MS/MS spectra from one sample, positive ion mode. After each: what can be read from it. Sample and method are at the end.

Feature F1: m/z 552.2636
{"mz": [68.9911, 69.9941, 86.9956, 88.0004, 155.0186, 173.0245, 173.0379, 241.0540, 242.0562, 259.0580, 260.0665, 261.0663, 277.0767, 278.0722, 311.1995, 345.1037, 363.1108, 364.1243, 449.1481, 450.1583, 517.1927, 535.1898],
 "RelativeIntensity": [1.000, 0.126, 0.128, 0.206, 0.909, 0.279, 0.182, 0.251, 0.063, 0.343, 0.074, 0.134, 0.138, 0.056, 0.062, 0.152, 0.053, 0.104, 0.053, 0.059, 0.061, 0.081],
 "label": ["", "", "", "", "C3H7O7+", "", "", "C7H13O9+", "", "C14H11O5+", "", "", "C7H17O11+", "C6H16NO11+", "C21H27O2+", "C11H21O12+", "C11H23O13+", "C14H22NO10+", "", "C18H28NO12+", "", ""]}
Call: Composition C24H42NO13+; not identified further. This scan alone may not settle the call. Retention time: 112 s.

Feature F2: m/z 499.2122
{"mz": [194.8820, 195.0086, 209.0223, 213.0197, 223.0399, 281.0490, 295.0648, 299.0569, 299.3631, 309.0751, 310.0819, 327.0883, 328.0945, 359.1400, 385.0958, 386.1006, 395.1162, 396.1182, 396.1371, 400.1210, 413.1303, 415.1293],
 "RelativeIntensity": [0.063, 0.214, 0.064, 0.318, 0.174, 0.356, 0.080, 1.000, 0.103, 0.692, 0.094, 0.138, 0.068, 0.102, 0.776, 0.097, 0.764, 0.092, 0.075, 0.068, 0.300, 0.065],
 "label": ["", "", "", "", "", "", "", "", "", "C9H18NaO10+", "", "", "", "", "", "", "", "", "", "", "", ""]}
Call: Ion C22H36NaO11+, likely [M+Na]+ of C22H36O11; structure open. Class: Carboxylic acids and derivatives. This scan alone may not settle the call. Retention time: 113 s.
Possible structures for C22H36O11 [M+Na]+ (probability): CCOC(=O)CC(C)OC(=O)CC(C)OC(=O)CC(C)OC(=O)CC(C)OC(=O)CC(C)O (in silico) (18%); something else (82%)

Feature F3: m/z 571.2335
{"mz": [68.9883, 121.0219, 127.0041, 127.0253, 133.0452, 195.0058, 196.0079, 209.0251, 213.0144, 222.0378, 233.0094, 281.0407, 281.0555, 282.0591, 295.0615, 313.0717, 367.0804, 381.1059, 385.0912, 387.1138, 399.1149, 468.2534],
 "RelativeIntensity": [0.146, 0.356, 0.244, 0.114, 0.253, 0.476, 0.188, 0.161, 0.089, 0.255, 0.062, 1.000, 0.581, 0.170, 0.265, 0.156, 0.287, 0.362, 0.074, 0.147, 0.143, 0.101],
 "label": ["", "", "", "", "", "", "", "C4H10NaO8+", "", "", "", "", "", "", "", "", "C11H20NaO12+", "", "C11H22NaO13+", "C13H23O13+", "C14H23O13+", ""]}
Call: Ion C25H40NaO13+, likely [M+Na]+ of C25H40O13; structure open. Class: Carboxylic acids and derivatives. This scan alone may not settle the call. Retention time: 116 s.
Possible structures for C25H40O13 [M+Na]+ (probability): COC(=O)CC(C)OC(=O)CC(C)OC(=O)CC(C)OC(=O)CC(C)OC(=O)CC(C)OC(=O)CC(C)O (in silico) (16%); CCC(O)C(=O)OC(CC)C(=O)OC(CC)C(=O)OC(CC)C(=O)OC(CC)C(=O)OC(CC)C(=O)OC (3%); something else (81%)

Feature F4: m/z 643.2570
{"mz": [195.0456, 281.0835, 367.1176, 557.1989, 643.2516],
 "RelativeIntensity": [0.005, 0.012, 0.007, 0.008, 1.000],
 "label": ["", "", "C12H24NaO11+", "", "C28H44NaO15+ precursor"]}
Call: [M+Na]+ of C28H44O15, probably CC(O)CC(=O)OC(C)CC(=O)OC(C)CC(=O)OC(C)CC(=O)OC(C)CC(=O)OC(C)CC(=O)OC(C)CC(=O)O. This scan alone may not settle the call. Retention time: 118 s.
Possible structures for C28H44O15 [M+Na]+ (probability): CC(O)CC(=O)OC(C)CC(=O)OC(C)CC(=O)OC(C)CC(=O)OC(C)CC(=O)OC(C)CC(=O)OC(C)CC(=O)O (74%); something else (26%)

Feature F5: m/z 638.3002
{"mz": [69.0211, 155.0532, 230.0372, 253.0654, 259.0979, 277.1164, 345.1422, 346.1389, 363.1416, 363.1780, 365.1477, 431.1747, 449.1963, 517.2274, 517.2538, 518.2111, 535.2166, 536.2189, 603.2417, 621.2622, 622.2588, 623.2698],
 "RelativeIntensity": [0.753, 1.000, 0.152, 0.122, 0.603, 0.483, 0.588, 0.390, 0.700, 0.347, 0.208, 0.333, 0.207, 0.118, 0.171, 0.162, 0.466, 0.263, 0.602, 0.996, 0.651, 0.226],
 "label": ["", "C4H11O6+", "", "", "", "", "", "", "", "", "", "C16H31O13+", "C20H33O11+", "C24H37O12+", "", "", "C27H35O11+", "", "", "", "", ""]}
Call: Composition C28H48NO15+; not identified further. This scan alone may not settle the call. Retention time: 118 s.

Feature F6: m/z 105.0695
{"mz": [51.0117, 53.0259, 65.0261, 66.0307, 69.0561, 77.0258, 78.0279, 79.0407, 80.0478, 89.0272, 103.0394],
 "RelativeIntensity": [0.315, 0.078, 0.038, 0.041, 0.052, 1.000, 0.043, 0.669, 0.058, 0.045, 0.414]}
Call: Composition C8H9+; not identified further. This scan alone may not settle the call. Some main peaks are unassigned, so the spectrum may be mixed. Retention time: 119 s.

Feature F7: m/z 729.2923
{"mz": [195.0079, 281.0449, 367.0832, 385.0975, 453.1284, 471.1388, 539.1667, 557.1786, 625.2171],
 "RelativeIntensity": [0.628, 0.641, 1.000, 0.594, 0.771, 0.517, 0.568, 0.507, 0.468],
 "label": ["", "", "", "", "", "", "C23H32NaO13+", "C23H34NaO14+", ""]}
Call: Ion C32H50NaO17+, likely [M+Na]+ of C32H50O17; structure open. This scan alone may not settle the call. Retention time: 122 s.
Possible structures for C32H50O17 [M+Na]+ (probability): CC(O)CC(=O)OC(C)CC(=O)OC(C)CC(=O)OC(C)CC(=O)OC(C)CC(=O)OC(C)CC(=O)OC(C)CC(=O)OC(C)CC(=O)O (in silico) (17%); something else (83%)

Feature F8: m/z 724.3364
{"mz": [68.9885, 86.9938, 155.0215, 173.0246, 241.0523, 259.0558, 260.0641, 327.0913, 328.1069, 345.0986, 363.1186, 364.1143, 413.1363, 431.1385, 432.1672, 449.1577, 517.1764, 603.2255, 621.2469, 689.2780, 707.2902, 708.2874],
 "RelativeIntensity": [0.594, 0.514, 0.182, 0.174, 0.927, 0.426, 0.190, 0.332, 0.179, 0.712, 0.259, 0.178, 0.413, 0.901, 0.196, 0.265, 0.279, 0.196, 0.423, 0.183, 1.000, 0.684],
 "label": ["", "", "", "", "", "", "", "C11H19O11+", "", "", "", "", "", "C15H27O14+", "C15H30NO13+", "", "C19H33O16+", "", "C31H41O13+", "", "", ""]}
Call: Composition C32H54NO17+; not identified further. Class: Carboxylic acids and derivatives. This scan alone may not settle the call. Retention time: 124 s.

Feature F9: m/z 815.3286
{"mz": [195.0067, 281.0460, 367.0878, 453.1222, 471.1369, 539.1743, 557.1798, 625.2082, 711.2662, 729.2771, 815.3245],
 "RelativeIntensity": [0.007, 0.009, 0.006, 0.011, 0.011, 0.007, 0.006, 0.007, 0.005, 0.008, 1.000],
 "label": ["", "", "C13H19O12+", "", "C17H27O15+", "", "", "C27H38NaO15+", "", "", "C36H56NaO19+ precursor"]}
Call: [M+Na]+ of C36H56O19, probably CC(O)CC(=O)OC(C)CC(=O)OC(C)CC(=O)OC(C)CC(=O)OC(C)CC(=O)OC(C)CC(=O)OC(C)CC(=O)OC(C)CC(=O)OC(C)CC(=O)O. Class: Carboxylic acids and derivatives. This scan alone may not settle the call. Retention time: 127 s.
Possible structures for C36H56O19 [M+Na]+ (probability): CC(O)CC(=O)OC(C)CC(=O)OC(C)CC(=O)OC(C)CC(=O)OC(C)CC(=O)OC(C)CC(=O)OC(C)CC(=O)OC(C)CC(=O)OC(C)CC(=O)O (73%); something else (27%)

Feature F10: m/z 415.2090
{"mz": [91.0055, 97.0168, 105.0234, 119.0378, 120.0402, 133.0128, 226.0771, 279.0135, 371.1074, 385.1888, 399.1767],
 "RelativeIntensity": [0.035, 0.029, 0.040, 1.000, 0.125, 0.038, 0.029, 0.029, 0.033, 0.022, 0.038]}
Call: Best ion formula, uncertain: C24H31O6+. This scan alone may not settle the call. Some main peaks are unassigned, so the spectrum may be mixed. Retention time: 129 s.

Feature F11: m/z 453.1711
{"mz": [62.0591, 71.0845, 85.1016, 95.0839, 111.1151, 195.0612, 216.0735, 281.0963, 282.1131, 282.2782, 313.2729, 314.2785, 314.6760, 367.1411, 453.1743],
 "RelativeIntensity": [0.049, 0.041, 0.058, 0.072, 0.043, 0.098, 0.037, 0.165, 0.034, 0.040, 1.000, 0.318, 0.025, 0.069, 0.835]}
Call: Composition C20H30NaO10+; not identified further. This scan alone may not settle the call. Some main peaks are unassigned, so the spectrum may be mixed. Retention time: 132 s.

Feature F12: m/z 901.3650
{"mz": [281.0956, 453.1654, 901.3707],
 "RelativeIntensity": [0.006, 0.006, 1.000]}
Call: [M+Na]+ of C40H62O21, probably CC(O)CC(=O)OC(C)CC(=O)OC(C)CC(=O)OC(C)CC(=O)OC(C)CC(=O)OC(C)CC(=O)OC(C)CC(=O)OC(C)CC(=O)OC(C)CC(=O)OC(C)CC(=O)O. Class: Carboxylic acids and derivatives. This scan alone may not settle the call. Retention time: 132 s.
Possible structures for C40H62O21 [M+Na]+ (probability): CC(O)CC(=O)OC(C)CC(=O)OC(C)CC(=O)OC(C)CC(=O)OC(C)CC(=O)OC(C)CC(=O)OC(C)CC(=O)OC(C)CC(=O)OC(C)CC(=O)OC(C)CC(=O)O (71%); something else (29%)

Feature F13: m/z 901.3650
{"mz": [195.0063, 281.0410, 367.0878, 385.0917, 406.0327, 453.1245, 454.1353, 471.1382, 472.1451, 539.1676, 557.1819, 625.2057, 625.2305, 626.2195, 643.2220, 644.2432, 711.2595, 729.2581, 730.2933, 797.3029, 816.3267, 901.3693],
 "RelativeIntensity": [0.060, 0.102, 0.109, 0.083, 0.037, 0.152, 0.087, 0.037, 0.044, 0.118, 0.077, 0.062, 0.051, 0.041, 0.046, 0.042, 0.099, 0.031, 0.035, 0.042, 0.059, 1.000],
 "label": ["", "", "C13H19O12+", "", "", "", "", "", "", "C23H32NaO13+", "", "", "", "", "", "", "C28H48NaO19+", "", "", "", "", "C40H62NaO21+ precursor"]}
Call: [M+Na]+ of C40H62O21, probably CC(O)CC(=O)OC(C)CC(=O)OC(C)CC(=O)OC(C)CC(=O)OC(C)CC(=O)OC(C)CC(=O)OC(C)CC(=O)OC(C)CC(=O)OC(C)CC(=O)OC(C)CC(=O)O. This scan alone may not settle the call. Retention time: 133 s.
Possible structures for C40H62O21 [M+Na]+ (probability): CC(O)CC(=O)OC(C)CC(=O)OC(C)CC(=O)OC(C)CC(=O)OC(C)CC(=O)OC(C)CC(=O)OC(C)CC(=O)OC(C)CC(=O)OC(C)CC(=O)OC(C)CC(=O)O (71%); something else (29%)

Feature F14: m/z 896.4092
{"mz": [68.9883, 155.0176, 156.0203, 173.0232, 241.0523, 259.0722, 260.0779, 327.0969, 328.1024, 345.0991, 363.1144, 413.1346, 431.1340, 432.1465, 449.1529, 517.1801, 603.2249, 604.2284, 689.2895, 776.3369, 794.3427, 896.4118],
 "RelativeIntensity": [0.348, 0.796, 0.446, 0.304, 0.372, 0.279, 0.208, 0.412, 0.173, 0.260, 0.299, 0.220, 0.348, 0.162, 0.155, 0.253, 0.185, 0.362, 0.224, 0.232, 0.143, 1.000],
 "label": ["", "C3H7O7+", "", "", "", "C18H11O2+", "C10H14NO7+", "", "", "", "", "", "", "", "", "", "C27H39O15+", "C19H42NO20+", "C28H49O19+", "C35H54NO18+", "C35H56NO19+", "C40H66NO21+ precursor"]}
Call: Best ion formula, uncertain: C40H66NO21+. This scan alone may not settle the call. Retention time: 133 s.

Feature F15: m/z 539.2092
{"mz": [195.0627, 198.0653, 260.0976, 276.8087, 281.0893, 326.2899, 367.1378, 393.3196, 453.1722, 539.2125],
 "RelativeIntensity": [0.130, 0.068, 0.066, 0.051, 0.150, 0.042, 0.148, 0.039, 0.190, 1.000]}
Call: Ion C24H36NaO12+, likely [M+Na]+ of C24H36O12; structure open. This scan alone may not settle the call. Retention time: 136 s.
Possible structures for C24H36O12 [M+Na]+ (probability): CC1CC(=O)OC(C)CC(=O)OC(C)CC(=O)OC(C)CC(=O)OC(C)CC(=O)OC(C)CC(=O)O1 (41%); CCC1OC(=O)C(CC)OC(=O)C(CC)OC(=O)C(CC)OC(=O)C(CC)OC(=O)C(CC)OC1=O (17%); CC1COC(=O)C(C)COC(=O)C(C)COC(=O)C(C)COC(=O)C(C)COC(=O)C(C)COC1=O (in silico) (3%); something else (39%)

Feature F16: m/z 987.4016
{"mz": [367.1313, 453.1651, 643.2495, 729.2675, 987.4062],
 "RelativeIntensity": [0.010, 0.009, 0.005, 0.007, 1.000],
 "label": ["", "", "C28H44NaO15+", "", "C44H68NaO23+ precursor"]}
Call: Ion C44H68NaO23+, likely [M+Na]+ of C44H68O23; structure open. This scan alone may not settle the call. Retention time: 136 s.
Possible structures for C44H68O23 [M+Na]+ (probability): CC(O)CC(=O)OC(C)CC(=O)OC(C)CC(=O)OC(C)CC(=O)OC(C)CC(=O)OC(C)CC(=O)OC(C)CC(=O)OC(C)CC(=O)OC(C)CC(=O)OC(C)CC(=O)OC(C)CC(=O)O (in silico) (16%); something else (84%)

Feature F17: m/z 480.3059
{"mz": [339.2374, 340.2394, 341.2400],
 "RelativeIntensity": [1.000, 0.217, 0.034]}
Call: Composition C23H47NO7P+; not identified further. This scan alone may not settle the call. Retention time: 137 s.

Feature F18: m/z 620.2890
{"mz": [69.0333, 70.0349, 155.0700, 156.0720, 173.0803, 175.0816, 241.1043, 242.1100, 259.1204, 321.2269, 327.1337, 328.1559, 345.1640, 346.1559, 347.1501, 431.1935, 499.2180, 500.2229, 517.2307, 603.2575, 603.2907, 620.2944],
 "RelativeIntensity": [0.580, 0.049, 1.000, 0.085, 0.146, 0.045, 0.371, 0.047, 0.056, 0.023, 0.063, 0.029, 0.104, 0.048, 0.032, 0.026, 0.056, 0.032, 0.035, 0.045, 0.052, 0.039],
 "label": ["C4H5O+", "", "C8H11O3+", "", "C8H13O4+", "", "C12H17O5+", "", "", "", "C23H19O2+", "", "", "", "", "", "C24H35O11+", "", "", "C28H43O14+ (loss of NH3)", "", "C28H46NO14+ precursor"]}
Call: Ion C28H46NO14+, likely [M+NH4]+ of C28H42O14; structure open. Retention time: 141 s.

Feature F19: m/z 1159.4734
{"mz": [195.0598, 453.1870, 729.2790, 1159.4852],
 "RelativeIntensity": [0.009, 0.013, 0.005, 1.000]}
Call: Ion C52H80NaO27+, likely [M+Na]+ of C52H80O27; structure open. This scan alone may not settle the call. Retention time: 142 s.
Possible structures for C52H80O27 [M+Na]+ (probability): CC(O)CC(=O)OC(C)CC(=O)OC(C)CC(=O)OC(C)CC(=O)OC(C)CC(=O)OC(C)CC(=O)OC(C)CC(=O)OC(C)CC(=O)OC(C)CC(=O)OC(C)CC(=O)OC(C)CC(=O)OC(C)CC(=O)OC(C)CC(=O)O (in silico) (13%); something else (87%)

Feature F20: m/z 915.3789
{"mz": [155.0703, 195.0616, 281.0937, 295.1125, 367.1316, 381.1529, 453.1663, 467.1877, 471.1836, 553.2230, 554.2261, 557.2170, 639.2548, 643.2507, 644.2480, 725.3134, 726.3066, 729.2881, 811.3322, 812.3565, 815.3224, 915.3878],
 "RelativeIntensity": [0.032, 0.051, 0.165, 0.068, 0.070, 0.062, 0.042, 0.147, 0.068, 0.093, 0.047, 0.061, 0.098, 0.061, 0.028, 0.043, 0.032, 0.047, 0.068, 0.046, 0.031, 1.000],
 "label": ["C8H11O3+", "C8H12NaO4+", "", "", "", "", "", "", "", "", "", "", "C29H44NaO14+", "C28H44NaO15+", "", "", "", "", "", "", "", "C41H64NaO21+ precursor"]}
Call: Ion C41H64NaO21+, likely [M+Na]+ of C41H64O21; structure open. Retention time: 143 s.

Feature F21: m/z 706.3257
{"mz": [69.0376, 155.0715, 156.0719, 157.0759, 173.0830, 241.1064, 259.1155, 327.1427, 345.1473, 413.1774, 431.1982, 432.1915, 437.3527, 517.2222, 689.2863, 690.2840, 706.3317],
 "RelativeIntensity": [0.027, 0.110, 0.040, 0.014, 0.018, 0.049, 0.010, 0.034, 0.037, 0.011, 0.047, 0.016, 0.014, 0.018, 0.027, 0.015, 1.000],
 "label": ["", "", "", "", "", "C12H17O5+", "C12H19O6+", "C16H23O7+", "C23H21O3+", "C20H29O9+", "", "", "", "C24H37O12+", "", "", "C32H52NO16+ precursor"]}
Call: Best ion formula, uncertain: C32H52NO16+. Retention time: 146 s.

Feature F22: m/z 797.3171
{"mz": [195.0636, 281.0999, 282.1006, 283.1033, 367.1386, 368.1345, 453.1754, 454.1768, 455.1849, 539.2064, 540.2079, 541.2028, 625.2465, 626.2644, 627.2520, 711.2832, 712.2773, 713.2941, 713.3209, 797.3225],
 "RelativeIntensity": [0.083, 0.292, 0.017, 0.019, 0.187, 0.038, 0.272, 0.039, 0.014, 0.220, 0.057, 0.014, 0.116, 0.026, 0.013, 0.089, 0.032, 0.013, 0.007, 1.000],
 "label": ["", "", "", "", "", "", "", "", "C20H32NaO10+", "", "", "C27H34NaO10+", "", "", "", "", "", "", "", "C36H54NaO18+ precursor"]}
Call: Ion C36H54NaO18+, likely [M+Na]+ of C36H54O18; structure open. Class: Carboxylic acids and derivatives. Retention time: 149 s.
Possible structures for C36H54O18 [M+Na]+ (probability): CC1CC(=O)OC(C)CC(=O)OC(C)CC(=O)OC(C)CC(=O)OC(C)CC(=O)OC(C)CC(=O)OC(C)CC(=O)OC(C)CC(=O)OC(C)CC(=O)O1 (in silico) (18%); something else (82%)

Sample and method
Sample origin: Antarctic bacteria
Instrument: Agilent QTOF
Dataset: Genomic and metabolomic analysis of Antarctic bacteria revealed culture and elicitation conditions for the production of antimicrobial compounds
